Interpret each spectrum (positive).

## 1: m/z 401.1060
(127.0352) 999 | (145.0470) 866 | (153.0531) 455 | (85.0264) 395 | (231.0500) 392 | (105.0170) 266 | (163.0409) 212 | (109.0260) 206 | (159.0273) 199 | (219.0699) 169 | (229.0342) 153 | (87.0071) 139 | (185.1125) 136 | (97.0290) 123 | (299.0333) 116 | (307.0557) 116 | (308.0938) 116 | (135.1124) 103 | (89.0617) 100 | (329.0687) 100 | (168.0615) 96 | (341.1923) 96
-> Ion formula probably C17H21O11+. This scan alone may not settle the call. Much of the strong signal is not assigned to this ion. RT = 2.5 min

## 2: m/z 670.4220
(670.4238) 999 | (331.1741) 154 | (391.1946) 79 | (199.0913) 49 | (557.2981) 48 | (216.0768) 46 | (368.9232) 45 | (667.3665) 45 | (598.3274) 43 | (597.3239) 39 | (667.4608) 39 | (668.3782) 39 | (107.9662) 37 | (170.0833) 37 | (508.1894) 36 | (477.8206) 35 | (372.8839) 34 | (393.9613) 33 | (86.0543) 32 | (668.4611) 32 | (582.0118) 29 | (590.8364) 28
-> No confident match or formula. RT = 8.3 min

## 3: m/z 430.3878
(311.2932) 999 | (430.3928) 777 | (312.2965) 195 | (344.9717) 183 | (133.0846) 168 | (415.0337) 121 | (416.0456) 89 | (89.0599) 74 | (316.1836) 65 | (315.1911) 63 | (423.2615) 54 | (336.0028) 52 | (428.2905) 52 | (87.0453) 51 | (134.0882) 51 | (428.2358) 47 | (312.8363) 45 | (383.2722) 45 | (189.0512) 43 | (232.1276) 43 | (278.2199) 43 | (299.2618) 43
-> Small ions: 89.0599 C4H9O2+. Tentative formulas, best first: C25H52NO4+, score 0.09. RT = 8.8 min

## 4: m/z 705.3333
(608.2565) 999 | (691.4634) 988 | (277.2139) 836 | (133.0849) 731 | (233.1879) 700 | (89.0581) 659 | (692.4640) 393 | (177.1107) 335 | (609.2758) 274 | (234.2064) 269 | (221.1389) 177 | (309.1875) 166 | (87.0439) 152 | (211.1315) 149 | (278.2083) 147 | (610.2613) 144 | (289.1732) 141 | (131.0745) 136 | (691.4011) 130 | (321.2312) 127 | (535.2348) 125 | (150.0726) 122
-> Small ions: 89.0581 C4H9O2+, 87.0439 C4H7O2+. RT = 9.4 min

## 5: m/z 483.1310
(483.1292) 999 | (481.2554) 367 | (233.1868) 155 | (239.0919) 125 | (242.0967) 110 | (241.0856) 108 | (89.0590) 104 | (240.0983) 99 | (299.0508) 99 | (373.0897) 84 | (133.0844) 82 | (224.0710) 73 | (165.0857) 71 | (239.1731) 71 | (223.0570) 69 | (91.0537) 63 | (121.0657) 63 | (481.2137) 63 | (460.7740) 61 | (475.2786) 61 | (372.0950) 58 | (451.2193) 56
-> Small ions: 91.0537 C7H7+, 89.0590 C4H9O2+. RT = 11.5 min

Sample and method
Organism or sample type: Citrus sinensis
Instrument: maXis 4G
Extract: ethanol (100%)
Material: leaf
Data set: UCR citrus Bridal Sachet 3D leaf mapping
